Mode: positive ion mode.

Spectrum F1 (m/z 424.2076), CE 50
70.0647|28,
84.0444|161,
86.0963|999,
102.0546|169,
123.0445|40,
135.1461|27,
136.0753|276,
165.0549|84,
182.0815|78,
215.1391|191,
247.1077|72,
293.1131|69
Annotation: Tentatively Ile-Glu-Tyr, CCC(C)C(N)C(=O)NC(CCC(=O)O)C(=O)NC(Cc1ccc(O)cc1)C(=O)O or a related isomer (C20H29N3O7, [M+H]+). Likely class: Polypeptides. (p = 0.53). RT = 481 s.
Candidates for C20H29N3O7 [M+H]+, with the chance of each: 33% Ile-Glu-Tyr, CCC(C)C(N)C(=O)NC(CCC(=O)O)C(=O)NC(Cc1ccc(O)cc1)C(=O)O; 5% Leu-Glu-Tyr, CC(C)CC(N)C(=O)NC(CCC(=O)O)C(=O)NC(Cc1ccc(O)cc1)C(=O)O; 62% none of these
Annotated peaks: 84.0444 = C4H6NO+; 86.0963 = C5H12N+; 102.0546 = C4H8NO2+; 136.0753 = C8H10NO+; 165.0549 = C9H9O3+; 182.0815 = C9H12NO3+; 215.1391 = C10H19N2O3+; 247.1077 = C13H15N2O3+; 293.1131 = C14H17N2O5+

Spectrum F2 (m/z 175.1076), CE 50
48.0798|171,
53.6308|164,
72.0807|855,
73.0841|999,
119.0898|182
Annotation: Likely formula C7H14N2O3 ([M+H]+, ion C7H15N2O3+). Much of the strong signal is not assigned to this ion. RT = 481 s

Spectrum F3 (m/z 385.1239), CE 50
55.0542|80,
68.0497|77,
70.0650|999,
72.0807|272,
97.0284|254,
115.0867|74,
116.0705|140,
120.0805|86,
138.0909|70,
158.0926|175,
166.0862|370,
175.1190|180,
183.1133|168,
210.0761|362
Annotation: Small ions: 166.0862 C9H12NO2+, 158.0926 C6H12N3O2+, 138.0909 C8H12NO+, 120.0805 C8H10N+, 116.0705 C5H10NO2+, 115.0867 C5H11N2O+, 97.0284 C5H5O2+, 72.0807 C4H10N+, 70.0650 C4H8N+, 68.0497 C4H6N+, 55.0542 C4H7+. Often a marker: 70.0650 (proline immonium); isomers are possible. The spectrum may be mixed. RT = 480 s

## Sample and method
Organism: Escherichia coli
Instrument: Thermo Orbitrap Exploris 240
Sample: strain: clinical isolate; material: culture supernatant; time: 0 h; treatment: untreated growth control
Dataset: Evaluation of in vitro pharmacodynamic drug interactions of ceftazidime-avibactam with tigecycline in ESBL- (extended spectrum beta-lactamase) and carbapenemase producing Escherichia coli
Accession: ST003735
